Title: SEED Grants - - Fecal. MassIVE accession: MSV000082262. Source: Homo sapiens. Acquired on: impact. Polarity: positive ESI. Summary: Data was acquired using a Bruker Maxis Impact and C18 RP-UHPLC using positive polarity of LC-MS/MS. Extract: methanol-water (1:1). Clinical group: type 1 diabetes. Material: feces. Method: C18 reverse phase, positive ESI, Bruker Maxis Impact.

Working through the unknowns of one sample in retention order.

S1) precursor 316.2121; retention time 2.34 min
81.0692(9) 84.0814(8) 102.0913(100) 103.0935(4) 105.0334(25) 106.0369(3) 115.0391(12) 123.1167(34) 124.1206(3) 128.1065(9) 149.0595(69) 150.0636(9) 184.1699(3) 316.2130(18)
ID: Likely formula C16H29NO5 ([M+H]+, ion C16H30NO5+).
Candidates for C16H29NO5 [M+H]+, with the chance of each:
- COC(=O)CCC(=O)OCCN1C(C)(C)CC(O)CC1(C)C, p=21%
- COC(=O)CCC(=O)OC1CC(C)(C)N(CCO)C(C)(C)C1 (in silico), p=6%
- none of these, p=73%
Annotated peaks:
- 316.2130: C16H30NO5+ (precursor)
- 149.0595: C9H9O2+
- 128.1065: C7H14NO+
- 123.1167: C9H15+
- 115.0391: C5H7O3+
- 105.0334: C7H5O+
- 102.0913: C5H12NO+
- 84.0814: C5H10N+
- 81.0692: C6H9+

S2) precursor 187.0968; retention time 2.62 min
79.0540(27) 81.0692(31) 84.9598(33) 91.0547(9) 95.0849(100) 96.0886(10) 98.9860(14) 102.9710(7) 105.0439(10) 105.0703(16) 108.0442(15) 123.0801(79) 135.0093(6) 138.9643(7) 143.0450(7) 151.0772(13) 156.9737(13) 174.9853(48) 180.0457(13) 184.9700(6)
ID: Likely formula C9H14O4 ([M+H]+, ion C9H15O4+). This scan alone may not settle the call.
Annotated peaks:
- 151.0772: C9H11O2+ (2 H2O lost)
- 123.0801: C8H11O+ (CH2O2 + H2O lost)
- 105.0703: C8H9+ (CH6O4 lost)
- 95.0849: C7H11+ (C2H4O4 lost)
- 91.0547: C7H7+ (C2H8O4 lost)
- 81.0692: C6H9+
- 79.0540: C6H7+

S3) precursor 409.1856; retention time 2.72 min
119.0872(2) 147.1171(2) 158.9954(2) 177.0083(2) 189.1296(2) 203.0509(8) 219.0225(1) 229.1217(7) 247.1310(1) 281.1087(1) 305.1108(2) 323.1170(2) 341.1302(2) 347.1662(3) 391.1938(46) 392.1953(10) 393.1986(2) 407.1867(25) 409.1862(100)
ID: Tentative composition C19H30NaO8+. This scan alone may not settle the call.

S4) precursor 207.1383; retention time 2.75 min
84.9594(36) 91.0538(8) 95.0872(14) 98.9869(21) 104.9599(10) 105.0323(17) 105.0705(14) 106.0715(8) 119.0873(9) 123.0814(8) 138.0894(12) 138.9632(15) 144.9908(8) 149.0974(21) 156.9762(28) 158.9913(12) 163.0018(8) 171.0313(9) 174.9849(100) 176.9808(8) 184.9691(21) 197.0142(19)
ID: Tentative composition C13H19O2+. Much of the strong signal is not assigned to this ion.

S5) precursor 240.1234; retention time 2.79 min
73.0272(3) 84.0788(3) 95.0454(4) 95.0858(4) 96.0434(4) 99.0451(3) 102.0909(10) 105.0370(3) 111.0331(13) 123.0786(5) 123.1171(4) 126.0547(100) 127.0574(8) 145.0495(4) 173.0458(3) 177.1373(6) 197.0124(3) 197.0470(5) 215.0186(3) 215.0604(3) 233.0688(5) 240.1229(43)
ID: Tentative composition C12H18NO4+.
Annotated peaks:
- 240.1229: C12H18NO4+ (precursor)
- 145.0495: C6H9O4+ (C6H9N lost)
- 126.0547: C6H8NO2+
- 123.1171: C9H15+
- 102.0909: C5H12NO+

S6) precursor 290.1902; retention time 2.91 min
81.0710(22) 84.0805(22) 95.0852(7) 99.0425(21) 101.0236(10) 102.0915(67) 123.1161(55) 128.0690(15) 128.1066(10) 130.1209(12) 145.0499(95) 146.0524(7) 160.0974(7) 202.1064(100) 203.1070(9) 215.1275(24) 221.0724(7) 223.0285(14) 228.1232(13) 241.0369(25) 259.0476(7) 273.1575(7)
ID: Fragments with one fitting formula: 84.0805 C5H10N+, 81.0710 C6H9+. Formula: undetermined. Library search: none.

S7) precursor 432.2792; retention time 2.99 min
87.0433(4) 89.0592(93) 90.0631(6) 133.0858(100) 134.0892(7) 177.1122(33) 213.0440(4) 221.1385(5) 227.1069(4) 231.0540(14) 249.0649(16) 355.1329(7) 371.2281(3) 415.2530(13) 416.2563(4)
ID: Likely Nonaethylene glycol, OCCOCCOCCOCCOCCOCCOCCOCCOCCO (C18H38O10, [M+NH4]+). Class: Organooxygen compounds.
Candidates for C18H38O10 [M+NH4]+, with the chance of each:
- Nonaethylene glycol, OCCOCCOCCOCCOCCOCCOCCOCCOCCO, p=85%
- none of these, p=15%
Annotated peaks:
- 415.2530: C18H39O10+ (NH3 lost)
- 221.1385: C10H21O5+ (piece *CCOCCOCCOCCOCCO)
- 177.1122: C8H17O4+ (piece *CCOCCOCCOCCO)
- 133.0858: C6H13O3+ (piece *CCOCCOCCO)
- 89.0592: C4H9O2+ (piece *CCOCCO)
- 87.0433: C4H7O2+

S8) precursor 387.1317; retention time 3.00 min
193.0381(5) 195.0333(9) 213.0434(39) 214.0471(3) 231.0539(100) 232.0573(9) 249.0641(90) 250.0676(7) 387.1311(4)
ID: Candidate ion formulas, none certain: C18H19N4O6+ (score 0.12, explains 93%). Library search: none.

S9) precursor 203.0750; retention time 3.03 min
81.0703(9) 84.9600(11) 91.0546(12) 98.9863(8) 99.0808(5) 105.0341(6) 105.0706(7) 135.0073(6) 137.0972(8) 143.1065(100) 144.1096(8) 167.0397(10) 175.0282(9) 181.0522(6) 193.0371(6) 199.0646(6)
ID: Candidate ion formulas, none certain: C9H15O3S+ (score 0.14, explains 52%). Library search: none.

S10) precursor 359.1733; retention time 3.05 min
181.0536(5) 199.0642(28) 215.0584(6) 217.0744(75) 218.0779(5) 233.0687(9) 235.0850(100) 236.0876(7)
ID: Candidate ion formulas, none certain: C18H23N4O4+ (score 0.11, explains 95%). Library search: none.

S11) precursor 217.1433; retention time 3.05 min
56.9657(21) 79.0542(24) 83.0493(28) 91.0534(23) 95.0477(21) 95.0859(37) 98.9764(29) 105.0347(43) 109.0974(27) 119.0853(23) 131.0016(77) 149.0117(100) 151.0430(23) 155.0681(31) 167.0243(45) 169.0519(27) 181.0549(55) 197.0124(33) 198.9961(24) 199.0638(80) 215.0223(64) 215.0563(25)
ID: Tentative composition C11H21O4+. Much of the strong signal is not assigned to this ion.

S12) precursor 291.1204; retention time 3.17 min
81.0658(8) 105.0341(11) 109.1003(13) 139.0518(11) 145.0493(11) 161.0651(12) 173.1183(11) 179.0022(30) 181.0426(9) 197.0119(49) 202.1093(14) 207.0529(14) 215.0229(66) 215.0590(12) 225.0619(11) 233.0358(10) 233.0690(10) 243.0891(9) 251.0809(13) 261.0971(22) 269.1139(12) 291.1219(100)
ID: Tentative composition C14H20NaO5+. This scan alone may not settle the call. Much of the strong signal is not assigned to this ion.

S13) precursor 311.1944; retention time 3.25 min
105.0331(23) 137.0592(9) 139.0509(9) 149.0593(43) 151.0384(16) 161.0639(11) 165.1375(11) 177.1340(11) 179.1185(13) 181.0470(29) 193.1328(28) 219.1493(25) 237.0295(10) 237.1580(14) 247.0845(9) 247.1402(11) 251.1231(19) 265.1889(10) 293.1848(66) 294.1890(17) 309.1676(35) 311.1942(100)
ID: Tentative composition C16H27N2O4+. This scan alone may not settle the call.
Annotated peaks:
- 311.1942: C16H27N2O4+ (precursor)
- 293.1848: C16H25N2O3+ (H2O lost)
- 265.1889: C15H25N2O2+ (CH2O2 lost)
- 237.1580: C13H21N2O2+ (C3H6O2 lost)
- 219.1493: C13H19N2O+ (C3H8O3 lost)
- 193.1328: C11H17N2O+
- 179.1185: C10H15N2O+
- 165.1375: C10H17N2+
- 151.0384: C8H7O3+
- 149.0593: C9H9O2+
- 139.0509: C6H7N2O2+
- 137.0592: C8H9O2+
- 105.0331: C7H5O+

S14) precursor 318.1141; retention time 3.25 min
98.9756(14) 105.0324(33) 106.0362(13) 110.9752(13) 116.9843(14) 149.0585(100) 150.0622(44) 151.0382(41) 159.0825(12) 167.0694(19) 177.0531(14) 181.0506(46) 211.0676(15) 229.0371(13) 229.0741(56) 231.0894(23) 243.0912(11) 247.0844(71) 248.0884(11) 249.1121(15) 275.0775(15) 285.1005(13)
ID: Probably not a sample metabolite as such: calcium adduct ion, CaC16H22O4+.

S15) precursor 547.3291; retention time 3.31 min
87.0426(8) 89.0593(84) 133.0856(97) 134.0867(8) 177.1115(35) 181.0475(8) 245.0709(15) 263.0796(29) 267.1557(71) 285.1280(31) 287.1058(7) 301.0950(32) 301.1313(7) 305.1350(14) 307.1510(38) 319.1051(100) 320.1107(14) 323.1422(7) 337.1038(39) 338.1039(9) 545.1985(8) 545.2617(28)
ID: The ion is C24H51O13+.

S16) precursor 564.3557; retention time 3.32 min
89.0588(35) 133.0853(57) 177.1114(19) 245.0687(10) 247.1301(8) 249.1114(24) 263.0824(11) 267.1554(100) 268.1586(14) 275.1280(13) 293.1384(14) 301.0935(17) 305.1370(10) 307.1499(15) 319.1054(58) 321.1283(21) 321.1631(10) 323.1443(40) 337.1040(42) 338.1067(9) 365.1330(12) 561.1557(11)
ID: Likely dodecaethylene glycol, OCCOCCOCCOCCOCCOCCOCCOCCOCCOCCOCCOCCO (C24H50O13, [M+NH4]+).

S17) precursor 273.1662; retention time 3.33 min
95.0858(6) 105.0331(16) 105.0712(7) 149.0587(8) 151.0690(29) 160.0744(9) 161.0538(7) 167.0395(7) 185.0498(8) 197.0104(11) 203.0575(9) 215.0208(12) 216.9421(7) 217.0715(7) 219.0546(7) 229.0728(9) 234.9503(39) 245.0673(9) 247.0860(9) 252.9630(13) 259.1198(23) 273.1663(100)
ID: Reads as inorganic or metal-containing ion. This scan alone may not settle the call.

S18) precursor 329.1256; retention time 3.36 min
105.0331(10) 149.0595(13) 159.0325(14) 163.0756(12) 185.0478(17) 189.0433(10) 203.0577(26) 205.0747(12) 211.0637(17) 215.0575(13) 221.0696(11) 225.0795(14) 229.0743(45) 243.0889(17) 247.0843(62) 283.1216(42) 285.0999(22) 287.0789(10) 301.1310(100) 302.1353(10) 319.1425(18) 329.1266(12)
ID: Reads as metal adduct ion. This scan alone may not settle the call.

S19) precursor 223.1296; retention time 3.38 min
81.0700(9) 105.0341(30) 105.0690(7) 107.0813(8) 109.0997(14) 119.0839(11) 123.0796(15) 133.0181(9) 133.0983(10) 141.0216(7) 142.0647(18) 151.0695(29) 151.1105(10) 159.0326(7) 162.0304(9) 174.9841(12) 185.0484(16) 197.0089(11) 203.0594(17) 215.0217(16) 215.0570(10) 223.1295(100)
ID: Tentative composition C11H20NaO3+.

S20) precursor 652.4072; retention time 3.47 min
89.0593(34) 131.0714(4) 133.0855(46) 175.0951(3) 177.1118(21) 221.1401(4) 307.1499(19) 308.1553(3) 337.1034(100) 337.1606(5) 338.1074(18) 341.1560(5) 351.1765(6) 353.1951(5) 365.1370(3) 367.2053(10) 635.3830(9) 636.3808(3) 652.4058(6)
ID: The ion is C28H62NO15+. Class: Organooxygen compounds.
Annotated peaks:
- 652.4058: C28H62NO15+ (precursor)
- 635.3830: C28H59O15+ (NH3 lost)
- 353.1951: C19H29O6+
- 307.1499: C24H19+
- 177.1118: C8H17O4+
- 133.0855: C6H13O3+
- 89.0593: C4H9O2+

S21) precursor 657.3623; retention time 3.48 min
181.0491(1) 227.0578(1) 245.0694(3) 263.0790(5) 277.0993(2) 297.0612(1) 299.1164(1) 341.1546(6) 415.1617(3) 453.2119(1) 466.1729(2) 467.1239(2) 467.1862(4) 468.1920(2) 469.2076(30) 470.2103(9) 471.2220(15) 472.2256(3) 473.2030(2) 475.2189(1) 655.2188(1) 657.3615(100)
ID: Tentative composition C28H58NaO15+. Another ion of the same compound would help confirm this.

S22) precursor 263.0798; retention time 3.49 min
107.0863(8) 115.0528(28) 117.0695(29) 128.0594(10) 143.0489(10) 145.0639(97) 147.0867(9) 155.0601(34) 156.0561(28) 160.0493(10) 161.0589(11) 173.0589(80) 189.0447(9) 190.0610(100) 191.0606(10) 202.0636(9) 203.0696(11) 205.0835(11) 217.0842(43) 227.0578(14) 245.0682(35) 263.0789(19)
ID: Neutral losses: H2O to 245.0682, 2 H2O to 227.0578. Candidate ion formulas, none certain: C9H16N2O5P+ (score 0.53, explains 97%). If right, neutral C9H15N2O5P, [M+H]+. Under C9H16N2O5P+: fragment formulas: 245.0682 C9H14N2O4P+, 227.0578 C9H12N2O3P+, 202.0636 C8H13NO3P+, 191.0606 C6H12N2O3P+, 190.0610 C7H13NO3P+, 189.0447 C6H10N2O3P+, 155.0601 C3H12N2O3P+, 143.0489 C3H12O4P+, 117.0695 C9H9+, 115.0528 C9H7+, 107.0863 C8H11+. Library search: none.
